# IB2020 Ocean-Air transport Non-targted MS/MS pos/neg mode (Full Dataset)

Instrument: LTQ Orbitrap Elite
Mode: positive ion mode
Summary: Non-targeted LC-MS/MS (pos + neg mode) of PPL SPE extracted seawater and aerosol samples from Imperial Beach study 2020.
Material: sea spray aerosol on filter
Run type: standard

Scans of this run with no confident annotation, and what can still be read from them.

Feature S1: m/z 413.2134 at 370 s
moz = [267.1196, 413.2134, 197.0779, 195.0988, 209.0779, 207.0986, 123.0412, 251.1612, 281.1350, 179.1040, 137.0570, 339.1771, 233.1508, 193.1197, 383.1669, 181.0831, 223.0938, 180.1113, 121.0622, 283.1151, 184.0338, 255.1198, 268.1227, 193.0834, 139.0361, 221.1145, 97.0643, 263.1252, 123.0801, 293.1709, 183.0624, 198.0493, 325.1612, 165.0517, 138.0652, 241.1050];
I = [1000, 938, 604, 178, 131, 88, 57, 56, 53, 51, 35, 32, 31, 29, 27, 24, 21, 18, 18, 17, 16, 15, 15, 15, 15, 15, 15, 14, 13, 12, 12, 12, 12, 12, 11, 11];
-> Likely formula C19H34O8 ([M+Na]+, ion C19H34NaO8+). (p = 0.87).
Peak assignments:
- 413.2134 C19H34NaO8+ (precursor)
- 281.1350 C13H22NaO5+
- 267.1196 C12H20NaO5+
- 251.1612 C13H24NaO3+
- 209.0779 C9H14NaO4+
- 207.0986 C10H16NaO3+
- 197.0779 C8H14NaO4+
- 195.0988 C9H16NaO3+
- 179.1040 C9H16NaO2+

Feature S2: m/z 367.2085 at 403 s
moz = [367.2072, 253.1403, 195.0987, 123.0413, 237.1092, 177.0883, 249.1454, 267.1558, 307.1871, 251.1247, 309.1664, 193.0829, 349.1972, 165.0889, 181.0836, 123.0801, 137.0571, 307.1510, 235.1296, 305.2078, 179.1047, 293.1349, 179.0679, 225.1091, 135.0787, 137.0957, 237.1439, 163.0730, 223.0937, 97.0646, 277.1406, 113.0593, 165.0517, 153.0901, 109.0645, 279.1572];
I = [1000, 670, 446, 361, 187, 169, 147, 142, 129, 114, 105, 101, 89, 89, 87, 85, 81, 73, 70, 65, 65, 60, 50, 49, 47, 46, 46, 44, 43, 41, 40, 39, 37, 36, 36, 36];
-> Best ion formula, uncertain: C18H32NaO6+. (p = 0.79).
Peak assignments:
- 367.2072 C18H32NaO6+ (precursor)
- 349.1972 C18H30NaO5+
- 307.1871 C16H28NaO4+
- 307.1510 C15H24NaO5+
- 305.2078 C17H30NaO3+
- 293.1349 C14H22NaO5+
- 267.1558 C13H24NaO4+
- 253.1403 C12H22NaO4+
- 251.1247 C12H20NaO4+
- 249.1454 C13H22NaO3+
- 237.1439 C12H22NaO3+
- 237.1092 C11H18NaO4+
- 235.1296 C12H20NaO3+
- 225.1091 C10H18NaO4+
- 223.0937 C10H16NaO4+
- 195.0987 C9H16NaO3+
- 193.0829 C9H14NaO3+
- 181.0836 C8H14NaO3+
- 179.0679 C8H12NaO3+
- 177.0883 C9H14NaO2+
- 165.0889 C8H14NaO2+
- 165.0517 C7H10NaO3+
- 163.0730 C8H12NaO2+
- 153.0901 C9H13O2+
- 137.0957 C9H13O+
- 137.0571 C6H10NaO2+
- 135.0787 C7H12NaO+
- 113.0593 C6H9O2+
- 109.0645 C7H9O+
- 97.0646 C6H9O+

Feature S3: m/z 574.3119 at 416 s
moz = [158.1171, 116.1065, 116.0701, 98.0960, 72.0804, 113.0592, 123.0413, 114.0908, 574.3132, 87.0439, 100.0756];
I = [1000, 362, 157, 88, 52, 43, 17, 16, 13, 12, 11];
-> Small ions: 116.0701 C5H10NO2+, 98.0960 C6H12N+, 72.0804 C4H10N+. Tentative formulas, best first: C28H49NO9P+ 0.28.

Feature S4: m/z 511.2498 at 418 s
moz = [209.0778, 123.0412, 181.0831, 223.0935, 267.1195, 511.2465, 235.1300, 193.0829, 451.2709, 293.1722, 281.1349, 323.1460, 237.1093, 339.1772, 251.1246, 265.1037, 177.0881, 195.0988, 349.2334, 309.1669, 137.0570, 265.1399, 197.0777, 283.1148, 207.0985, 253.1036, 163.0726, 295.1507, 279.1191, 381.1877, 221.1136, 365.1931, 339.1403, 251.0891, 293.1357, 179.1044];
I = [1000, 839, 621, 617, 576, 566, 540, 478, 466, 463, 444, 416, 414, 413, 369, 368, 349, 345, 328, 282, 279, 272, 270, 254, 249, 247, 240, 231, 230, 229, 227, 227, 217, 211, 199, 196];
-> Best ion formula, uncertain: C22H35N6O8+. The call may need more than this one scan. (p = 0.66).
Peak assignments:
- 511.2465 C22H35N6O8+ (precursor)
- 365.1931 C16H25N6O4+
- 237.1093 C9H13N6O2+
- 235.1300 C10H15N6O+
- 223.0935 C8H11N6O2+
- 209.0778 C7H9N6O2+
- 195.0988 C7H11N6O+
- 193.0829 C7H9N6O+
- 181.0831 C6H9N6O+
- 177.0881 C7H9N6+
- 163.0726 C6H7N6+

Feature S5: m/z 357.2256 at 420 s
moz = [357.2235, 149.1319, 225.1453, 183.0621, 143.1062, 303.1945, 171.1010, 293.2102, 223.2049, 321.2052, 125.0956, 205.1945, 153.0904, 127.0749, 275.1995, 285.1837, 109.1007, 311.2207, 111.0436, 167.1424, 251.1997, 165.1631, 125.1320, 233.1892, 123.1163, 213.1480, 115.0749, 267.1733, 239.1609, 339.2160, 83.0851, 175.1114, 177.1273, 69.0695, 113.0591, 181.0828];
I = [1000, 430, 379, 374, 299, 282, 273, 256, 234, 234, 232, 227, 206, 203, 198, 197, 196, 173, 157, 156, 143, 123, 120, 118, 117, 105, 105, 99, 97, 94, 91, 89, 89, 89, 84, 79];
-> Best ion formula, uncertain: C19H33O6+. (p = 0.84).
Peak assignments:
- 357.2235 C19H33O6+ (precursor)
- 339.2160 C19H31O5+
- 321.2052 C19H29O4+
- 311.2207 C18H31O4+
- 303.1945 C19H27O3+
- 293.2102 C18H29O3+
- 285.1837 C19H25O2+
- 275.1995 C18H27O2+
- 267.1733 C19H23O+
- 251.1997 C16H27O2+
- 233.1892 C16H25O+
- 223.2049 C15H27O+
- 213.1480 C12H21O3+
- 205.1945 C15H25+
- 177.1273 C12H17O+
- 175.1114 C12H15O+
- 171.1010 C9H15O3+
- 167.1424 C11H19O+
- 165.1631 C12H21+
- 153.0904 C9H13O2+
- 149.1319 C11H17+
- 143.1062 C8H15O2+
- 127.0749 C7H11O2+
- 125.1320 C9H17+
- 125.0956 C8H13O+
- 123.1163 C9H15+
- 115.0749 C6H11O2+
- 113.0591 C6H9O2+
- 111.0436 C6H7O2+
- 109.1007 C8H13+
- 83.0851 C6H11+
- 69.0695 C5H9+

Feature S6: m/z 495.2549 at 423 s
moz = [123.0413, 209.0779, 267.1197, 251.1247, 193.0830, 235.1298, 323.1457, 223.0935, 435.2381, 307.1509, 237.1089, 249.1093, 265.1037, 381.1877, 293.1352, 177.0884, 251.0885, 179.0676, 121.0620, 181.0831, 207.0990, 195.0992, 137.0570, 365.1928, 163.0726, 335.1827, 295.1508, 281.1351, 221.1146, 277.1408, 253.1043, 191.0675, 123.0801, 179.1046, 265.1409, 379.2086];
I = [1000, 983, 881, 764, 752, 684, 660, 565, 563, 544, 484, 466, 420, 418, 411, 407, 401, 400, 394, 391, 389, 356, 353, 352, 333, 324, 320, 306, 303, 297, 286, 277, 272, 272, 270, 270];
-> Tentative formulas, best first: C24H40NaO9+ 0.15.

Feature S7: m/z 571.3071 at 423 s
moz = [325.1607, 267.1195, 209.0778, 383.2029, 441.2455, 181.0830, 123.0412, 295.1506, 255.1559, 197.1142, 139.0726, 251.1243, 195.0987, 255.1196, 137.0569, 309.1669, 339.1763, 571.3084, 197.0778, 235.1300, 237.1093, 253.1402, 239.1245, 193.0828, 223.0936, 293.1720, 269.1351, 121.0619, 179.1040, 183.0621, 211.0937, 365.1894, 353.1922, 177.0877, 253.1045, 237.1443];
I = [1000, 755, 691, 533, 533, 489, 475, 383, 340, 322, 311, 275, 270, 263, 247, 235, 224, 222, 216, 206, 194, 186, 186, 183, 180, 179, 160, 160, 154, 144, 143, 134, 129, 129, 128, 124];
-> Tentative formulas, best first: C27H48NaO11+ 0.13.

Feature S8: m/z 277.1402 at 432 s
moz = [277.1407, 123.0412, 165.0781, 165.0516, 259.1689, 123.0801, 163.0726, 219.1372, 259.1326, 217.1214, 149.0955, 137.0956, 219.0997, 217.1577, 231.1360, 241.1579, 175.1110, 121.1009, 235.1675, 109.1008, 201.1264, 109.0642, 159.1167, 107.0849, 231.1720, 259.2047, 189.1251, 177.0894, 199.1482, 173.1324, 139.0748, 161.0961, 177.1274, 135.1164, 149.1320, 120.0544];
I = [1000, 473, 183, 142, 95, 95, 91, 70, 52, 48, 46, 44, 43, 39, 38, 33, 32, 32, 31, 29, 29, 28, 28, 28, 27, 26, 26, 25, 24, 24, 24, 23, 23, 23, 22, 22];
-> Likely formula C14H22O4 ([M+Na]+, ion C14H22NaO4+). (p = 0.77).
Peak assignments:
- 277.1407 C14H22NaO4+ (precursor)
- 231.1360 C13H20NaO2+
- 219.1372 C14H19O2+
- 217.1214 C14H17O2+
- 201.1264 C14H17O+
- 189.1251 C11H18NaO+
- 177.1274 C12H17O+
- 177.0894 C11H13O2+
- 175.1110 C12H15O+
- 173.1324 C13H17+
- 165.0516 C7H10NaO3+
- 163.0726 C8H12NaO2+
- 161.0961 C11H13O+
- 159.1167 C12H15+
- 149.1320 C11H17+
- 149.0955 C10H13O+
- 139.0748 C8H11O2+
- 137.0956 C9H13O+
- 135.1164 C10H15+
- 121.1009 C9H13+
- 109.1008 C8H13+
- 109.0642 C7H9O+
- 107.0849 C8H11+

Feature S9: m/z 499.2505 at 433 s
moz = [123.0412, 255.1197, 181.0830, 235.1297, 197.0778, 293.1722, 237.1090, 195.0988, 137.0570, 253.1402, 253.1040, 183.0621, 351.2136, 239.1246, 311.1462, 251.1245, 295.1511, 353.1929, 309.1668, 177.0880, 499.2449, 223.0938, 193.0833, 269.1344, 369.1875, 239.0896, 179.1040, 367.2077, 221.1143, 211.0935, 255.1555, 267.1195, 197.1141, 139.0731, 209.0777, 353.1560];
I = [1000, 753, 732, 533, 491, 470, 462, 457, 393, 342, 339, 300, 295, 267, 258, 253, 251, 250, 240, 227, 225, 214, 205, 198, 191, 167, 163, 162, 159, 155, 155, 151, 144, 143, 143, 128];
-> Best ion formula, uncertain: C23H40NaO10+. Another ion of the same compound would help confirm this. (p = 0.67).
Peak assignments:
- 499.2449 C23H40NaO10+ (precursor)
- 367.2077 C18H32NaO6+
- 353.1929 C17H30NaO6+
- 353.1560 C16H26NaO7+
- 269.1344 C12H22NaO5+
- 267.1195 C12H20NaO5+
- 255.1555 C12H24NaO4+
- 255.1197 C11H20NaO5+
- 253.1402 C12H22NaO4+
- 253.1040 C11H18NaO5+
- 251.1245 C12H20NaO4+
- 239.1246 C11H20NaO4+
- 237.1090 C11H18NaO4+
- 235.1297 C12H20NaO3+
- 223.0938 C10H16NaO4+
- 221.1143 C11H18NaO3+
- 211.0935 C9H16NaO4+
- 209.0777 C9H14NaO4+
- 197.1141 C9H18NaO3+
- 197.0778 C8H14NaO4+
- 195.0988 C9H16NaO3+
- 193.0833 C9H14NaO3+
- 183.0621 C7H12NaO4+
- 181.0830 C8H14NaO3+
- 179.1040 C9H16NaO2+
- 177.0880 C9H14NaO2+
- 139.0731 C6H12NaO2+
- 137.0570 C6H10NaO2+

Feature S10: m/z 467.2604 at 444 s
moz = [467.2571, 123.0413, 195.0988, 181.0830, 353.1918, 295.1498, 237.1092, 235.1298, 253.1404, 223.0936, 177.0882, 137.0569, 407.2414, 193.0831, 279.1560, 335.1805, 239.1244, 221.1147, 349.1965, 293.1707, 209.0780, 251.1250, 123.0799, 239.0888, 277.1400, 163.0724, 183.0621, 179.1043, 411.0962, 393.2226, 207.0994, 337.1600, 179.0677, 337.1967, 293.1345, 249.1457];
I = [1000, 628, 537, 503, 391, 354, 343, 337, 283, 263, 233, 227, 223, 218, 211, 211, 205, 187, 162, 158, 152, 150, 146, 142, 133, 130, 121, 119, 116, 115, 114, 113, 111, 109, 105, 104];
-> Likely formula C23H40O8 ([M+Na]+, ion C23H40NaO8+). (p = 0.76).
Peak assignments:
- 467.2571 C23H40NaO8+ (precursor)
- 393.2226 C20H34NaO6+
- 353.1918 C17H30NaO6+
- 349.1965 C18H30NaO5+
- 337.1967 C17H30NaO5+
- 337.1600 C16H26NaO6+
- 335.1805 C17H28NaO5+
- 295.1498 C14H24NaO5+
- 293.1707 C15H26NaO4+
- 293.1345 C14H22NaO5+
- 277.1400 C14H22NaO4+
- 253.1404 C12H22NaO4+
- 251.1250 C12H20NaO4+
- 249.1457 C13H22NaO3+
- 239.1244 C11H20NaO4+
- 239.0888 C10H16NaO5+
- 237.1092 C11H18NaO4+
- 235.1298 C12H20NaO3+
- 223.0936 C10H16NaO4+
- 221.1147 C11H18NaO3+
- 209.0780 C9H14NaO4+
- 195.0988 C9H16NaO3+
- 193.0831 C9H14NaO3+
- 183.0621 C7H12NaO4+
- 181.0830 C8H14NaO3+
- 179.1043 C9H16NaO2+
- 179.0677 C8H12NaO3+
- 177.0882 C9H14NaO2+
- 163.0724 C8H12NaO2+
- 137.0569 C6H10NaO2+

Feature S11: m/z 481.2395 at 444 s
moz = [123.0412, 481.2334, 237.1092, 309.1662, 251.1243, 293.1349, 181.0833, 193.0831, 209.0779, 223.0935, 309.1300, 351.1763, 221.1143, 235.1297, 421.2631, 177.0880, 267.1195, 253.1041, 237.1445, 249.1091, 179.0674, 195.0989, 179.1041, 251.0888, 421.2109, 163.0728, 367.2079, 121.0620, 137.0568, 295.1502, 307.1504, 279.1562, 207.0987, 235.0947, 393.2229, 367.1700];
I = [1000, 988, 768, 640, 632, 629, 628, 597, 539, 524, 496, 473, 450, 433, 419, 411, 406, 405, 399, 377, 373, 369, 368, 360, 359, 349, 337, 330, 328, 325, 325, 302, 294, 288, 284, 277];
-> Tentative formulas, best first: C23H38NaO9+ 0.17.

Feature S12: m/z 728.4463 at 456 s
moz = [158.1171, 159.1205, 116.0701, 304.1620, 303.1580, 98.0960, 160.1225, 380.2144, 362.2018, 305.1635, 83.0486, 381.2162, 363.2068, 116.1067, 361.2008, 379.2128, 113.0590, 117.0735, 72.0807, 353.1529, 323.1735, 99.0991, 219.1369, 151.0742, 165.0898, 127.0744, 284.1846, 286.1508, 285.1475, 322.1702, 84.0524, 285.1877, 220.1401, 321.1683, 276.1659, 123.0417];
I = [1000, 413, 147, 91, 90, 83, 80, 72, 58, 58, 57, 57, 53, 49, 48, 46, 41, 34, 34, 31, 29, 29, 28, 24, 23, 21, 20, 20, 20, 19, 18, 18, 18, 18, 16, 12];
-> Best ion formula, uncertain: C40H62N3O9+. (p = 0.57).
Possible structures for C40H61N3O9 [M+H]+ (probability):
- CCC1OC(=O)C(C)=CC(C)C(OC2OC(C)CC(N(C)C)C2O)C(C)(OC)CC(C)C(=O)C(C)C2N(NCC=Cc3ccccc3)C(=O)OC12C: 0.38
- not listed: 0.62
Peak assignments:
- 381.2162 C23H29N2O3+
- 361.2008 C21H29O5+
- 305.1635 C20H21N2O+
- 303.1580 C18H23O4+
- 158.1171 C8H16NO2+
- 116.1067 C6H14NO+
- 116.0701 C5H10NO2+
- 113.0590 C6H9O2+
- 98.0960 C6H12N+
- 83.0486 C5H7O+

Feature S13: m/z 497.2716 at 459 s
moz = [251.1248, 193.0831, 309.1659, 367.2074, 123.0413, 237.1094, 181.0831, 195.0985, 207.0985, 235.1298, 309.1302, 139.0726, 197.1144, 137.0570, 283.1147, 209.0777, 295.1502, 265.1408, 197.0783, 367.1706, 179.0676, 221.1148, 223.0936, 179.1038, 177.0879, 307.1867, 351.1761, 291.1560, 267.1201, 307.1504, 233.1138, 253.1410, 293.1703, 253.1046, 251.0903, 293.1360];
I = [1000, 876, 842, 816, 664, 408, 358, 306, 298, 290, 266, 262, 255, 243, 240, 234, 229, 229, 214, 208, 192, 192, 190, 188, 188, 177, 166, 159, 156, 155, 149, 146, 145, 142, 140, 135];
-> Tentative formulas, best first: C24H42NaO9+ 0.15.

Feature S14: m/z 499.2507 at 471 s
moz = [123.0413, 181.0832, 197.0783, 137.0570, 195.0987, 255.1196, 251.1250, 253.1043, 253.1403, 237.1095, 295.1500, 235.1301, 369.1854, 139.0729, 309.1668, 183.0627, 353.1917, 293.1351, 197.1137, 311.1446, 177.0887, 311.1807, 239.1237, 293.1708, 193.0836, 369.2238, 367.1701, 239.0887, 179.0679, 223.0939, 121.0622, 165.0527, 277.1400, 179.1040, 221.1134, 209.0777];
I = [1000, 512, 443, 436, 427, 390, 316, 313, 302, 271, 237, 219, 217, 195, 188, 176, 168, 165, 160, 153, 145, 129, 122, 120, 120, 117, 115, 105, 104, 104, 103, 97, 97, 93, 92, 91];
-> Mass differences fit C6H10O4 to 353.1917. Tentative formulas, best first: C23H40NaO10+ 0.15.

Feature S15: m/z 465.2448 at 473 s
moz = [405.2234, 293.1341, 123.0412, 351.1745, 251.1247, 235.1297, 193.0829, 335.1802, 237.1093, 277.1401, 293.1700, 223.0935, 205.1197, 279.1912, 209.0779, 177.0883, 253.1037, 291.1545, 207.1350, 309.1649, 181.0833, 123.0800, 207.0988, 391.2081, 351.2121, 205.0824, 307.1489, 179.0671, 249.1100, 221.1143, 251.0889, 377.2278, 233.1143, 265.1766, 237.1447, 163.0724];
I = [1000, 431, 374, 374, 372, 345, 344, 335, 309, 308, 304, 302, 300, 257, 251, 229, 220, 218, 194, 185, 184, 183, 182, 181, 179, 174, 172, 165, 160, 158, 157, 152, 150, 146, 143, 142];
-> Mass differences fit C2H4O2 to 405.2234.

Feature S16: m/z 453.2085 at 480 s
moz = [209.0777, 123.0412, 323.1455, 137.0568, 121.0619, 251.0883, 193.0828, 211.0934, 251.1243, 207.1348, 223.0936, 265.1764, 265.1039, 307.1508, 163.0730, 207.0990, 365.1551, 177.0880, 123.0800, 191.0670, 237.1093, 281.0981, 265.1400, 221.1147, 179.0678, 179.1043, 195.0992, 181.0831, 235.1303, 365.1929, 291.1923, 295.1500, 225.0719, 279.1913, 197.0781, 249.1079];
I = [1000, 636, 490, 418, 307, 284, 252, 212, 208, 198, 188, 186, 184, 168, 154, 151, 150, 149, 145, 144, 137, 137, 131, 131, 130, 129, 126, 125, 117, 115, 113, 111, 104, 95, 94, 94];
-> Best ion formula, uncertain: C21H34NaO9+. (p = 0.57).
Peak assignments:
- 365.1551 C17H26NaO7+
- 307.1508 C15H24NaO5+
- 295.1500 C14H24NaO5+
- 281.0981 C12H18NaO6+
- 279.1913 C15H28NaO3+
- 265.1764 C14H26NaO3+
- 265.1400 C13H22NaO4+
- 265.1039 C12H18NaO5+
- 251.1243 C12H20NaO4+
- 251.0883 C11H16NaO5+
- 249.1079 C12H18NaO4+
- 237.1093 C11H18NaO4+
- 235.1303 C12H20NaO3+
- 225.0719 C9H14NaO5+
- 223.0936 C10H16NaO4+
- 221.1147 C11H18NaO3+
- 211.0934 C9H16NaO4+
- 209.0777 C9H14NaO4+
- 207.1348 C11H20NaO2+
- 207.0990 C10H16NaO3+
- 197.0781 C8H14NaO4+
- 195.0992 C9H16NaO3+
- 193.0828 C9H14NaO3+
- 191.0670 C9H12NaO3+
- 181.0831 C8H14NaO3+
- 179.1043 C9H16NaO2+
- 179.0678 C8H12NaO3+
- 177.0880 C9H14NaO2+
- 163.0730 C8H12NaO2+
- 137.0568 C6H10NaO2+
- 121.0619 C6H10NaO+
